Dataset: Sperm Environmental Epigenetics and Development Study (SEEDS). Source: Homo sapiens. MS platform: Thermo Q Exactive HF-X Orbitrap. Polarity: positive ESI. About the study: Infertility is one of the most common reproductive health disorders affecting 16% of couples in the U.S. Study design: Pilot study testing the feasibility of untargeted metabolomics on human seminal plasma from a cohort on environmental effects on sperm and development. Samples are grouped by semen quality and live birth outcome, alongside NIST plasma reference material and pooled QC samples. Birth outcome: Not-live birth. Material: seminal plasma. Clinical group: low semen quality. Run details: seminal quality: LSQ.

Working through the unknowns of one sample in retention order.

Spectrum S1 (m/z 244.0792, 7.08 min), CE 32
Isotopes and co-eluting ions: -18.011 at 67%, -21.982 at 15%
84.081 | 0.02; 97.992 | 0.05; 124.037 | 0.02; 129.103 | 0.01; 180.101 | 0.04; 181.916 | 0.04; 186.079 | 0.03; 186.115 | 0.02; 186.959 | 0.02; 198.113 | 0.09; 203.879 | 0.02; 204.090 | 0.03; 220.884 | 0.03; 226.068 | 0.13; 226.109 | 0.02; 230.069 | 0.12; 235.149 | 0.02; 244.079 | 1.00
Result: Ion formula C8H15NNaO6+; adduct and structure open.

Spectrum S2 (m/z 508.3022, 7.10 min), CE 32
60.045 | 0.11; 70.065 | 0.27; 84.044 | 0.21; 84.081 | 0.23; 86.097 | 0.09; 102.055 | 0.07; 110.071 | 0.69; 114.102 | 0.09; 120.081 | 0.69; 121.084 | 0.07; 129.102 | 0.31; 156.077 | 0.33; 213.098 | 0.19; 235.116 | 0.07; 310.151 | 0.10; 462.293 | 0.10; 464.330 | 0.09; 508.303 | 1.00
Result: Ion formula probably C26H42N3O7+. A better scan would help confirm this. Estimated probability 0.74. The spectrum may be mixed.
Peak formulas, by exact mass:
- 60.045 = C2H6NO+
- 70.065 = C4H8N+
- 84.044 = C4H6NO+
- 84.081 = C5H10N+
- 86.097 = C5H12N+
- 102.055 = C4H8NO2+
- 110.071 = C5H8N3+
- 114.102 = C5H12N3+
- 120.081 = C8H10N+
- 129.102 = C6H13N2O+
- 156.077 = C6H10N3O2+
- 213.098 = C7H17O7+
- 508.303 = C26H42N3O7+ (precursor)

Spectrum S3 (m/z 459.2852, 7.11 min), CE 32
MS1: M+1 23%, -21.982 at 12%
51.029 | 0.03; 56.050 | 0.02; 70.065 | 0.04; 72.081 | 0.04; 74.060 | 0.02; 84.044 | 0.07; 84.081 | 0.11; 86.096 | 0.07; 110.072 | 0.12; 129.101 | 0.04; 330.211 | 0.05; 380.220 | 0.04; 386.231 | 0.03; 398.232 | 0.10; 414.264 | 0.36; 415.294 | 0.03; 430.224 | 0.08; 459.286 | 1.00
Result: Precursor loses CH3NO to 414.264. Fragments with one fitting formula: 110.072 C5H8N3+, 86.096 C5H12N+, 84.081 C5H10N+, 84.044 C4H6NO+, 74.060 C3H8NO+, 72.081 C4H10N+, 70.065 C4H8N+, 56.050 C3H6N+. Formula: undetermined. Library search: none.
